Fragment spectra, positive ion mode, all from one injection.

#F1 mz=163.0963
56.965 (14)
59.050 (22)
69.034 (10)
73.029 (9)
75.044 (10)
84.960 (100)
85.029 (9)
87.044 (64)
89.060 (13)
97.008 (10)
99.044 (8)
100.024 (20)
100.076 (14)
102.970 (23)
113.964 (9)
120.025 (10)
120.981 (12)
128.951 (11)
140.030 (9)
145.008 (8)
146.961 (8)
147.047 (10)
Likely formula C7H14O4 ([M+H]+, ion C7H15O4+). Much of the strong signal is not assigned to this ion. Eluted at 0.4 min.

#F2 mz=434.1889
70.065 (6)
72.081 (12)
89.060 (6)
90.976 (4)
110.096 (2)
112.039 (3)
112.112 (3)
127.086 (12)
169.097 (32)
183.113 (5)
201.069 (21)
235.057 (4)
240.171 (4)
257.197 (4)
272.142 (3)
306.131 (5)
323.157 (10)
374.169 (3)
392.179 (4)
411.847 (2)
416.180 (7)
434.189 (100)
Likely formula C17H31N5O4S2 ([M+H]+, ion C17H32N5O4S2+). Likely class: Carboxylic acids and derivatives. Eluted at 0.4 min.
Peaks: m/z 70.065 C4H8N+; m/z 72.081 C4H10N+; m/z 110.096 C7H12N+; m/z 112.039 C5H6NO2+; m/z 112.112 C7H14N+; m/z 127.086 C6H11N2O+; m/z 169.097 C8H13N2O2+; m/z 183.113 C9H15N2O2+; m/z 240.171 C12H22N3O2+ (C5H10N2O2S2 lost); m/z 257.197 C12H25N4O2+ (C5H7NO2S2 lost); m/z 272.142 C12H22N3O2S+ (C5H10N2O2S lost); m/z 306.131 C12H24N3O2S2+ (C5H8N2O2 lost); m/z 323.157 C12H27N4O2S2+ (C5H5NO2 lost); m/z 392.179 C15H30N5O3S2+ (C2H2O lost); m/z 416.180 C17H30N5O3S2+ (H2O lost); m/z 434.189 C17H32N5O4S2+ precursor

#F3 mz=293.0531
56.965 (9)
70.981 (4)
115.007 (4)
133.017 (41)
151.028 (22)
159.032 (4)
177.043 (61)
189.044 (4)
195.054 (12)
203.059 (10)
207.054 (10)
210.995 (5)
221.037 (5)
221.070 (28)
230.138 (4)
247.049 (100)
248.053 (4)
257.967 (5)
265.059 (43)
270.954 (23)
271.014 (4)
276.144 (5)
Likely calcium adduct ion: CaC9H17O8+. Eluted at 0.4 min.

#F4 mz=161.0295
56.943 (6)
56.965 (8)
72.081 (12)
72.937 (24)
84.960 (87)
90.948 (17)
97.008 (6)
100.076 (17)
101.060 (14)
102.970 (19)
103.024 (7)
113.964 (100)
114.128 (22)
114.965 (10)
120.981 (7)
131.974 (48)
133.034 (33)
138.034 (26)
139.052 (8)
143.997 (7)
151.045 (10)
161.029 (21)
Reads as inorganic or metal-containing ion. Eluted at 0.4 min.

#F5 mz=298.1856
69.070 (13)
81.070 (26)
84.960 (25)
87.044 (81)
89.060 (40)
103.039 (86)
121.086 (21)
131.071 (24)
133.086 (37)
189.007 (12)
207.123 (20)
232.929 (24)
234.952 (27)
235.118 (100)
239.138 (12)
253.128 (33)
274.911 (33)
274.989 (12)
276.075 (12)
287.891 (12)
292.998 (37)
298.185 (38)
Ion formula probably C12H28NO7+. Eluted at 0.5 min.
Peaks: m/z 69.070 C5H9+; m/z 81.070 C6H9+; m/z 87.044 C4H7O2+; m/z 89.060 C4H9O2+; m/z 103.039 C4H7O3+ (C8H21NO4 lost); m/z 121.086 C5H13O3+ (C7H15NO4 lost); m/z 131.071 C6H11O3+ (C6H17NO4 lost); m/z 207.123 C9H19O5+ (C3H9NO2 lost); m/z 235.118 C10H19O6+ (C2H9NO lost); m/z 253.128 C10H21O7+ (C2H7N lost); m/z 298.185 C12H28NO7+ precursor

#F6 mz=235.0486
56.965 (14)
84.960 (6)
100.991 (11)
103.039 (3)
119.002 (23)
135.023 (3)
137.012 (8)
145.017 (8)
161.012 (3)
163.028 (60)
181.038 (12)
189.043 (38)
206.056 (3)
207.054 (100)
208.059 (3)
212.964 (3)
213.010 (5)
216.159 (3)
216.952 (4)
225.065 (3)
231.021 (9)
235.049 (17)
Reads as metal adduct ion. Eluted at 0.4 min.

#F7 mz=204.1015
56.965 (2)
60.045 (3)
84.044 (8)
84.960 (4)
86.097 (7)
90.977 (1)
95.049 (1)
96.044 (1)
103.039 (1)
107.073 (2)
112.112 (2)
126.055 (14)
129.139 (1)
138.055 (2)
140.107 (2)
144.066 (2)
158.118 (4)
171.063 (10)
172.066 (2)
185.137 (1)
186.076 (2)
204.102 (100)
Ion formula probably C12H14NO2+. Eluted at 0.5 min.

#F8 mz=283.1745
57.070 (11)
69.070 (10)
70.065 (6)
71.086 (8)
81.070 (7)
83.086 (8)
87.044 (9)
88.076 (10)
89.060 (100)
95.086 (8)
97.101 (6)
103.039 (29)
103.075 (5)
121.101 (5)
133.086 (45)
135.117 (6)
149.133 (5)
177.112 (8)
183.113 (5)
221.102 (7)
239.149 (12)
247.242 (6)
Tentatively Hexaethylene glycol, OCCOCCOCCOCCOCCOCCO (C12H26O7, [M+H]+). Likely class: Organooxygen compounds. Eluted at 0.5 min.
Peaks: m/z 57.070 C4H9+; m/z 69.070 C5H9+; m/z 71.086 C5H11+; m/z 81.070 C6H9+; m/z 83.086 C6H11+; m/z 87.044 C4H7O2+ (C8H20O5 lost); m/z 89.060 C4H9O2+ (C8H18O5 lost); m/z 95.086 C7H11+ (C5H16O7 lost); m/z 97.101 C7H13+ (C5H14O7 lost); m/z 103.039 C4H7O3+ (C8H20O4 lost); m/z 103.075 C5H11O2+ (C7H16O5 lost); m/z 121.101 C9H13+ (C3H14O7 lost); m/z 135.117 C10H15+ (C2H12O7 lost); m/z 149.133 C11H17+ (CH10O7 lost); m/z 177.112 C8H17O4+ (C4H10O3 lost); m/z 221.102 C9H17O6+ (C3H10O lost); m/z 239.149 C10H23O6+ (C2H4O lost)
Structure candidates for C12H26O7 [M+H]+, most likely first: Hexaethylene glycol, OCCOCCOCCOCCOCCOCCO 0.69; not listed 0.31

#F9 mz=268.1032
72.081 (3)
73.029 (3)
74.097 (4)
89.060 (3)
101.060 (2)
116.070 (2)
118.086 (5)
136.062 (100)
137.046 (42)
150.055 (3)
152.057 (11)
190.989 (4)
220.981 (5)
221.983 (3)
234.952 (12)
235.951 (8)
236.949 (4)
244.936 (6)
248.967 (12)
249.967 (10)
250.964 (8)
Tentatively Adenosine, Nc1ncnc2c1ncn2C1OC(CO)C(O)C1O (C10H13N5O4, [M+H]+). Likely class: Purine nucleosides. Eluted at 0.4 min.
Peaks: m/z 136.062 C5H6N5+ (C5H8O4 lost); m/z 137.046 C5H5N4O+ (C5H9NO3 lost); m/z 152.057 C5H6N5O+ (C5H8O3 lost)
Structure candidates for C10H13N5O4 [M+H]+, most likely first: Adenosine, Nc1ncnc2c1ncn2C1OC(CO)C(O)C1O 0.56; NC1(n2cnc3c(=O)[nH]cnc32)OC(CO)CC1O 0.03; Nc1nncc2c1ncn2C1OC(CO)C(O)C1O 0.03; 2-(6-aminopurin-9-yl)-5-methoxyoxolane-3,4-diol, COC1OC(n2cnc3c(N)ncnc32)C(O)C1O 0.03; not listed 0.35

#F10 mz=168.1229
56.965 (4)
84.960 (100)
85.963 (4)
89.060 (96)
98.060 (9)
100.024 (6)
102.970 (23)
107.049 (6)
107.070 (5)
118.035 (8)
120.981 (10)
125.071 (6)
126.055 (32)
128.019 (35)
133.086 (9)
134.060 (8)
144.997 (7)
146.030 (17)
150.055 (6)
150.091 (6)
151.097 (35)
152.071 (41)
Likely formula C6H14O4 ([M+NH4]+, ion C6H18NO4+). Much of the strong signal is not assigned to this ion. Eluted at 0.4 min.

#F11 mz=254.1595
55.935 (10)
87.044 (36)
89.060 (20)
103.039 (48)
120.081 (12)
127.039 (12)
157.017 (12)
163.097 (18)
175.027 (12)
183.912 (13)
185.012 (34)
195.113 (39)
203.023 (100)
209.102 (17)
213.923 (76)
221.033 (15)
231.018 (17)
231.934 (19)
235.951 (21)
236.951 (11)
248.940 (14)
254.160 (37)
The ion is C10H24NO6+. This scan alone may not settle the call. Eluted at 0.4 min.

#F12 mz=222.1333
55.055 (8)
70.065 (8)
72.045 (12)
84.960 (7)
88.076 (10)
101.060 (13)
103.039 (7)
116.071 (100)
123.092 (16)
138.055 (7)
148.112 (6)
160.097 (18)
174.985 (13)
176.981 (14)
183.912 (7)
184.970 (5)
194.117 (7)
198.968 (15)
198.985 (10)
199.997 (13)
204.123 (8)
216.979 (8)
Ion formula probably C9H20NO5+. This scan alone may not settle the call. Eluted at 0.4 min.
Peaks: m/z 55.055 C4H7+ (C5H13NO5 lost); m/z 70.065 C4H8N+ (C5H12O5 lost); m/z 72.045 C3H6NO+ (C6H14O4 lost); m/z 88.076 C4H10NO+ (C5H10O4 lost); m/z 101.060 C5H9O2+ (C4H11NO3 lost); m/z 103.039 C4H7O3+ (C5H13NO2 lost); m/z 116.071 C5H10NO2+ (C4H10O3 lost); m/z 138.055 C7H8NO2+ (C2H12O3 lost); m/z 160.097 C7H14NO3+ (C2H6O2 lost); m/z 204.123 C9H18NO4+ (H2O lost)

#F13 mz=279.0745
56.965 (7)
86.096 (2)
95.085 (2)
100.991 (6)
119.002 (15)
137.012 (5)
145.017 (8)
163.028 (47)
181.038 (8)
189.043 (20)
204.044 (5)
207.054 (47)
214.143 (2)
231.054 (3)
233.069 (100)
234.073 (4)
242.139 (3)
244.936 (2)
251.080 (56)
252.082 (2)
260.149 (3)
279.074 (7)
Reads as metal adduct ion. Eluted at 0.5 min.

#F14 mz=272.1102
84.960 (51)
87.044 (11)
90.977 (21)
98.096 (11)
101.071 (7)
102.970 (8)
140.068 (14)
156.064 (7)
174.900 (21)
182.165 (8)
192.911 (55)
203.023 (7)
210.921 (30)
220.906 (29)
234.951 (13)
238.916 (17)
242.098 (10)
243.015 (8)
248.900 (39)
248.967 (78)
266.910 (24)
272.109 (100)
Ion formula probably C10H19NNaO6+. This scan alone may not settle the call. Much of the strong signal is not assigned to this ion. Eluted at 0.4 min.

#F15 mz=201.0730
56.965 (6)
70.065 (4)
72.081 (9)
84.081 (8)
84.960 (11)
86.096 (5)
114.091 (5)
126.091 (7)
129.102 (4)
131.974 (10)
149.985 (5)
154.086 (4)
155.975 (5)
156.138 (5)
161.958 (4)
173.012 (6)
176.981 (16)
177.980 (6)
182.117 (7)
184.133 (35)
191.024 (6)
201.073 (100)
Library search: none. No formula scored well. Fragments with one fitting formula: 70.065 C4H8N+. Eluted at 0.5 min.

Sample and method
Sample origin: Homo sapiens
Acquired on: Q Exactive
Study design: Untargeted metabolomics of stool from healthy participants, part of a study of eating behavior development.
Clinical group: healthy
Method: C18 RP-UHPLC, Q Exactive, positive mode
Extract: ethanol-water (9:1)
Material: stool
Dataset: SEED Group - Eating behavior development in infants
Tags: Metabolomics
